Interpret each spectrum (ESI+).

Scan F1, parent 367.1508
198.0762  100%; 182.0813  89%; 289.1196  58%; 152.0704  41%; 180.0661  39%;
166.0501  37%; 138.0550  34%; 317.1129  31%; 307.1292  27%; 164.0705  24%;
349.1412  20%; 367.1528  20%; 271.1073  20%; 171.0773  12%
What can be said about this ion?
Best ion formula, uncertain: C17H23N2O7+. Retention time: 0.9 min.
Peak assignments: 138.0550 C7H8NO2+; 152.0704 C8H10NO2+; 164.0705 C9H10NO2+; 166.0501 C8H8NO3+; 171.0773 C7H11N2O3+; 180.0661 C9H10NO3+; 182.0813 C9H12NO3+; 198.0762 C9H12NO4+; 271.1073 C15H15N2O3+; 307.1292 C15H19N2O5+; 317.1129 C16H17N2O5+; 367.1528 C17H23N2O7+ precursor

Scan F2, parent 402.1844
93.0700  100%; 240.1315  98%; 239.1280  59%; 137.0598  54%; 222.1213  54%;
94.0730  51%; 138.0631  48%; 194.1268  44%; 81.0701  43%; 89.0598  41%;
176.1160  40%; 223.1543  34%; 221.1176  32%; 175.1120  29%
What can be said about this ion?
Best ion formula, uncertain: C19H29O9+. The selected precursor is its M+1 isotope peak. Retention time: 1.6 min.

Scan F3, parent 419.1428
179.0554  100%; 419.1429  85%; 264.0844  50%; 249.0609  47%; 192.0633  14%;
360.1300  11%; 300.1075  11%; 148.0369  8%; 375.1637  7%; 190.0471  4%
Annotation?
Best ion formula, uncertain: C18H24N2NaO8+. Another ion of the same compound would help confirm this. Retention time: 2.0 min.
Peak assignments: 148.0369 C6H7NNaO2+; 179.0554 C6H11O6+; 192.0633 C8H11NNaO3+; 249.0609 C9H13O8+; 264.0844 C11H15NNaO5+; 300.1075 C13H18NO7+; 360.1300 C16H21N2NaO6+•; 419.1429 C18H24N2NaO8+ precursor

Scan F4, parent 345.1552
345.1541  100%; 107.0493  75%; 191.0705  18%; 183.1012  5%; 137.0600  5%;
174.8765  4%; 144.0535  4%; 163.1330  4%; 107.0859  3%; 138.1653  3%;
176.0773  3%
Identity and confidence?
Small ions: 137.0600 C8H9O2+, 107.0493 C7H7O+. Tentative formulas, best first: C16H25O8+ (score 0.42, explains 59%). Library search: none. Retention time: 2.0 min.

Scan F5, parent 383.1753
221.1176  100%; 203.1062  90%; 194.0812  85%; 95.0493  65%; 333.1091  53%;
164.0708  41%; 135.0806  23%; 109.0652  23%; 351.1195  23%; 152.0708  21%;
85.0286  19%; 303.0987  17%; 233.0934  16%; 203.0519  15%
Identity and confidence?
Small ions: 152.0708 C8H10NO2+, 135.0806 C9H11O+, 109.0652 C7H9O+, 95.0493 C6H7O+, 85.0286 C4H5O2+. Tentative formulas, best first: C17H27N4O4S+ (score 0.20, explains 67%). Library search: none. Retention time: 2.0 min.

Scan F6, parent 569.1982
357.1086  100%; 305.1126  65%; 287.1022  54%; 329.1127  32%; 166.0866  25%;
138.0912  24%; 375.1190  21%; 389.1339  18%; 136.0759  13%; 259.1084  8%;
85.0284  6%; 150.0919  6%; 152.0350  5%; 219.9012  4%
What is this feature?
Best ion formula, uncertain: C25H33N2O13+. Another ion of the same compound would help confirm this. Retention time: 2.2 min.
Peak assignments: 85.0284 C4H5O2+; 136.0759 C8H10NO+; 138.0912 C8H12NO+; 150.0919 C9H12NO+; 152.0350 C7H6NO3+; 166.0866 C9H12NO2+; 259.1084 C14H15N2O3+; 287.1022 C15H15N2O4+; 305.1126 C15H17N2O5+; 329.1127 C17H17N2O5+; 357.1086 C18H17N2O6+; 375.1190 C18H19N2O7+; 389.1339 C19H21N2O7+

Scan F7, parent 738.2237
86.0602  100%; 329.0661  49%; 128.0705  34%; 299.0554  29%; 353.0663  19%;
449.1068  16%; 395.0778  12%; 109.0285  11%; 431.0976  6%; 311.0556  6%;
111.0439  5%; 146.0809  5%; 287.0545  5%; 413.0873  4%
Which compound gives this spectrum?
Small ions: 146.0809 C6H12NO3+, 128.0705 C6H10NO2+, 111.0439 C6H7O2+, 109.0285 C6H5O2+, 86.0602 C4H8NO+. No confident formula. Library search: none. Retention time: 2.3 min.

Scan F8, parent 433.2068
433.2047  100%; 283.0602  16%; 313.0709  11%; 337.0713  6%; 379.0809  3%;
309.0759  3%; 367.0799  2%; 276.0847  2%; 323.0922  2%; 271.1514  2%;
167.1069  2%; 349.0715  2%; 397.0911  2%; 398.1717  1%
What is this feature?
Best ion formula, uncertain: C20H33O10+. Another ion of the same compound would help confirm this. Retention time: 2.3 min.

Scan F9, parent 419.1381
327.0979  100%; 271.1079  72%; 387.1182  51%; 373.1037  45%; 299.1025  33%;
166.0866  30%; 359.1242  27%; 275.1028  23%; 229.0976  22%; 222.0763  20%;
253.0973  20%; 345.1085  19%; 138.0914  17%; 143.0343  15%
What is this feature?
Small ions: 166.0866 C9H12NO2+, 143.0343 C6H7O4+, 138.0914 C8H12NO+. No confident formula. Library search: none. Retention time: 2.9 min.

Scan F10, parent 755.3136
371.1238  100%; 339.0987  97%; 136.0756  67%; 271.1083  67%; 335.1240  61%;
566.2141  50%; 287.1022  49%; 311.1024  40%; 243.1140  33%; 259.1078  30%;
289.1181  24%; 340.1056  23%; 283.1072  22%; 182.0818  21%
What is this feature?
Small ions: 136.0756 C8H10NO+. Possible markers: 136.0756 (tyrosine immonium). No confident formula. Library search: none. Retention time: 2.9 min.

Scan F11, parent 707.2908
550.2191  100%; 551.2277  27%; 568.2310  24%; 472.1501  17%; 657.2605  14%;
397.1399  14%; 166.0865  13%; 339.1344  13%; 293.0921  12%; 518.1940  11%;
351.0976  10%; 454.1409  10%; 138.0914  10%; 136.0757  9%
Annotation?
Likely formula C36H42N4O11 ([M+H]+, ion C36H43N4O11+). Retention time: 2.9 min.
Peak assignments: 136.0757 C8H10NO+; 138.0914 C8H12NO+; 166.0865 C9H12NO2+; 293.0921 C17H13N2O3+; 339.1344 C19H19N2O4+; 351.0976 C19H15N2O5+; 397.1399 C21H21N2O6+; 454.1409 C26H20N3O5+; 472.1501 C26H22N3O6+; 550.2191 C29H32N3O8+; 551.2277 C31H35O9+

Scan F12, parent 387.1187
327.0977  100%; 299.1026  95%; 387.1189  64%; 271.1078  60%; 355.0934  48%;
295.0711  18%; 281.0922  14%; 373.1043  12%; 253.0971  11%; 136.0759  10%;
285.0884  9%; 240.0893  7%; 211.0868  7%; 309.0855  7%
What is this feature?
Mass differences fit CH4O to 355.0934, C2H4O2 to 327.0977. Tentative formulas, best first: C19H19N2O7+ (score 0.89, explains 91%). Top candidate: [M+H]+ of C19H18N2O7. Assuming C19H19N2O7+: assigned ions: 373.1043 C18H17N2O7+, 355.0934 C18H15N2O6+, 327.0977 C17H15N2O5+, 299.1026 C16H15N2O4+, 295.0711 C16H11N2O4+, 281.0922 C16H13N2O3+, 271.1078 C15H15N2O3+, 253.0971 C15H13N2O2+, 211.0868 C13H11N2O+, 136.0759 C8H10NO+. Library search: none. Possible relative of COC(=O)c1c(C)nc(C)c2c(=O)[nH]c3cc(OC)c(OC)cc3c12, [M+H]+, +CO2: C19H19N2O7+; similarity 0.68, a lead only. Retention time: 3.0 min.

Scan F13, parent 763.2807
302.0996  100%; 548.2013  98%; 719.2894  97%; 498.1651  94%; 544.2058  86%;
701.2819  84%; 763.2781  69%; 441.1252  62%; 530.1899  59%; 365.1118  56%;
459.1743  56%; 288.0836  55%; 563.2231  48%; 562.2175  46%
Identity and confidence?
Best ion formula, uncertain: C36H44N4NaO13+. Another ion of the same compound would help confirm this. Retention time: 3.1 min.
Peak assignments: 302.0996 C14H17NNaO5+; 365.1118 C18H18N2NaO5+; 441.1252 C17H21N4O10+; 459.1743 C21H28N2NaO8+; 530.1899 C27H29N3NaO7+; 544.2058 C28H31N3NaO7+; 548.2013 C27H31N3NaO8+; 701.2819 C35H42N4NaO10+; 719.2894 C35H44N4NaO11+; 763.2781 C36H44N4NaO13+ precursor

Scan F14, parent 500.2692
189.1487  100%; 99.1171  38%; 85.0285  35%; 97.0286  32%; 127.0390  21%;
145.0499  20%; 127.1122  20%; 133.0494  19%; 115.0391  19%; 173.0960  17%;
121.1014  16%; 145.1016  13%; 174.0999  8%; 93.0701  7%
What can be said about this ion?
Likely formula C21H38O12 ([M+NH4]+, ion C21H42NO12+). A better scan would help confirm this. Retention time: 3.1 min.
Peak assignments: 85.0285 C4H5O2+; 93.0701 C7H9+; 97.0286 C5H5O2+; 99.1171 C7H15+; 115.0391 C5H7O3+; 121.1014 C9H13+; 127.0390 C6H7O3+; 127.1122 C8H15O+; 133.0494 C5H9O4+; 145.0499 C6H9O4+; 145.1016 C11H13+; 173.0960 C12H13O+; 189.1487 C10H21O3+

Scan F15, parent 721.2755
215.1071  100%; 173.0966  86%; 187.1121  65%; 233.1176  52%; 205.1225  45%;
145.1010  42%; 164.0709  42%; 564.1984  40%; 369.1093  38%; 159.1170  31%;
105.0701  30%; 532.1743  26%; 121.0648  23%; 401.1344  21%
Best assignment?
Small ions: 159.1170 C12H15+, 145.1010 C11H13+, 121.0648 C8H9O+, 105.0701 C8H9+. No confident formula. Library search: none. Retention time: 3.3 min.

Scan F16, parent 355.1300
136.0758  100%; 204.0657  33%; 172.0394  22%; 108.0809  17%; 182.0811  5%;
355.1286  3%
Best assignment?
Best ion formula, uncertain: C19H19N2O5+. May be an in-source fragment. Retention time: 3.4 min.
Peak assignments: 108.0809 C7H10N+; 136.0758 C8H10NO+; 172.0394 C10H6NO2+; 182.0811 C9H12NO3+; 204.0657 C11H10NO3+; 355.1286 C19H19N2O5+ precursor

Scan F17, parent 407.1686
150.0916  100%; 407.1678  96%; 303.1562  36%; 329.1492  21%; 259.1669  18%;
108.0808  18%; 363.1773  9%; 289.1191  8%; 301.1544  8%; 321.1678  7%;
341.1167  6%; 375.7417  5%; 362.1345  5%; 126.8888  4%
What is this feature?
The ion is C19H28NaO8+. A better scan would help confirm this. Retention time: 3.5 min.

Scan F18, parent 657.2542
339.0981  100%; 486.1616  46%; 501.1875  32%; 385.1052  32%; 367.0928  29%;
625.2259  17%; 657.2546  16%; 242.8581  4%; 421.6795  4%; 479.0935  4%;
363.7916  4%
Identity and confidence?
Best ion formula, uncertain: C35H37N4O9+. Class: Tetrapyrroles and derivatives. Retention time: 3.9 min.
Peak assignments: 339.0981 C18H15N2O5+; 367.0928 C19H15N2O6+; 385.1052 C22H15N3O4+•; 501.1875 C25H29N2O9+; 657.2546 C35H37N4O9+ precursor

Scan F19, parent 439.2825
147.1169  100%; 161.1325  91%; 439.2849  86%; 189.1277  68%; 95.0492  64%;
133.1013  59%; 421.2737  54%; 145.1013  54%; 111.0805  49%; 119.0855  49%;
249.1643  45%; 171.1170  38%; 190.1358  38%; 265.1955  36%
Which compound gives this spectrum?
Tentative formulas, best first: C21H44O7P+ (score 0.79, explains 85%); C26H40NaO4+ (score 0.15, explains 90%). Top candidate: [M+H]+ of C21H43O7P. Assuming C21H44O7P+: fragment formulas: 189.1277 C13H17O+, 171.1170 C13H15+, 161.1325 C12H17+, 147.1169 C11H15+, 145.1013 C11H13+, 133.1013 C10H13+, 119.0855 C9H11+, 111.0805 C7H11O+, 95.0492 C6H7O+. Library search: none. Retention time: 4.4 min.

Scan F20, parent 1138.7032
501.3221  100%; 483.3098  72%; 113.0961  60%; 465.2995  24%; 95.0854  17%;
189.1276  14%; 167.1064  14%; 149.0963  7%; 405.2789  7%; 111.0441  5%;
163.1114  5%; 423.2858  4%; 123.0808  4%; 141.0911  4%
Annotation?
Tentatively Dihydrocucurbitacin b, CC(=O)OC(C)(C)CCC(=O)C(C)(O)C1C(O)CC2(C)C3CC=C4C(CC(O)C(=O)C4(C)C)C3(C)C(=O)CC12C (C32H48O8, [2M+NH4]+). Class: Steroids and steroid derivatives. Another ion of the same compound would help confirm this. Retention time: 4.5 min.
Peak assignments: 95.0854 C7H11+; 111.0441 C6H7O2+; 113.0961 C7H13O+; 123.0808 C8H11O+; 141.0911 C8H13O2+; 149.0963 C10H13O+; 163.1114 C11H15O+; 167.1064 C10H15O2+; 189.1276 C13H17O+; 405.2789 C28H37O2+; 465.2995 C30H41O4+; 483.3098 C30H43O5+; 501.3221 C30H45O6+

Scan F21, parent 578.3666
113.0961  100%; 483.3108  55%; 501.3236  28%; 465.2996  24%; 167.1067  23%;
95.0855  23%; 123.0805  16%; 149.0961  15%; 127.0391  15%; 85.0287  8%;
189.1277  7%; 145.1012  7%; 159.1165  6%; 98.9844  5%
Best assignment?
[M+NH4]+ of C32H48O8, probably Dihydrocucurbitacin b, CC(=O)OC(C)(C)CCC(=O)C(C)(O)C1C(O)CC2(C)C3CC=C4C(CC(O)C(=O)C4(C)C)C3(C)C(=O)CC12C. Class: Steroids and steroid derivatives. Retention time: 4.6 min.
Peak assignments: 85.0287 C4H5O2+; 95.0855 C7H11+; 113.0961 C7H13O+; 123.0805 C8H11O+; 127.0391 C6H7O3+; 145.1012 C11H13+; 149.0961 C10H13O+; 159.1165 C12H15+; 167.1067 C10H15O2+; 189.1277 C13H17O+; 465.2996 C30H41O4+; 483.3108 C30H43O5+
Chance of each structure for C32H48O8 [M+NH4]+: Dihydrocucurbitacin b, CC(=O)OC(C)(C)CCC(=O)C(C)(O)C1C(O)CC2(C)C3CC=C4C(CC(O)C(=O)C4(C)C)C3(C)C(=O)CC12C (0.74); CC(=O)OC(C)(C)CCC(=O)C(C)(O)C1C(O)CC2(C)C3C=CC45OCC3(C(=O)CC12C)C4CCC(O)C5(C)C (0.09); none of these (0.17)

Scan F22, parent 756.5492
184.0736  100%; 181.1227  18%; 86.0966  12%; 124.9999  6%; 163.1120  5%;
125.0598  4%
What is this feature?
Small ions: 163.1120 C11H15O+, 86.0966 C5H12N+. No confident formula. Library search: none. Retention time: 5.2 min.

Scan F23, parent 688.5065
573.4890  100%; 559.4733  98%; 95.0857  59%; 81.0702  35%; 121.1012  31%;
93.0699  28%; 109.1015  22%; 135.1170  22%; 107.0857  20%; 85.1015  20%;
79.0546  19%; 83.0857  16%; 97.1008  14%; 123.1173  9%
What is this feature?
Small ions: 135.1170 C10H15+, 123.1173 C9H15+, 121.1012 C9H13+, 109.1015 C8H13+, 107.0857 C8H11+, 97.1008 C7H13+, 95.0857 C7H11+, 93.0699 C7H9+, 85.1015 C6H13+, 83.0857 C6H11+, 81.0702 C6H9+, 79.0546 C6H7+. Tentative formulas, best first: C41H71NO5P+ (score 0.30, explains 97%). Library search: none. Retention time: 5.2 min.

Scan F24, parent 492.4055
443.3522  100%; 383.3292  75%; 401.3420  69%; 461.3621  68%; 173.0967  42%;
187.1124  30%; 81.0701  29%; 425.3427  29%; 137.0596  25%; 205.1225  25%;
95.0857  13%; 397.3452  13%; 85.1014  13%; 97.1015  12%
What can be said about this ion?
Likely formula C30H50O4 ([M+NH4]+, ion C30H54NO4+). Retention time: 6.0 min.
Peak assignments: 81.0701 C6H9+; 85.1014 C6H13+; 95.0857 C7H11+; 97.1015 C7H13+; 137.0596 C8H9O2+; 173.0967 C12H13O+; 187.1124 C13H15O+; 205.1225 C13H17O2+; 401.3420 C27H45O2+; 425.3427 C29H45O2+; 443.3522 C29H47O3+; 461.3621 C29H49O4+

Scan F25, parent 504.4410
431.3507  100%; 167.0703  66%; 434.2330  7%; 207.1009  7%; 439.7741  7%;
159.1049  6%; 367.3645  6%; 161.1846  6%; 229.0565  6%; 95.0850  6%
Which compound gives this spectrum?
Best ion formula, uncertain: C32H58NO3+. Retention time: 6.6 min.

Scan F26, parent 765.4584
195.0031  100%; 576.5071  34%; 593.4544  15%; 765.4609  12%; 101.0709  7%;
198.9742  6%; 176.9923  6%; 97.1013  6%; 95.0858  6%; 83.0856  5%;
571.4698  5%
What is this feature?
Small ions: 101.0709 C4H9N2O+, 97.1013 C7H13+, 95.0858 C7H11+. No confident formula. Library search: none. Retention time: 7.7 min.

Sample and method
Species: Cucumis melo
Mass spectrometer: Q Exactive
Treatment: Pseudomonas 3610
Material: leaf 5
Project: bacterized plants
Keywords: Bacterized plants
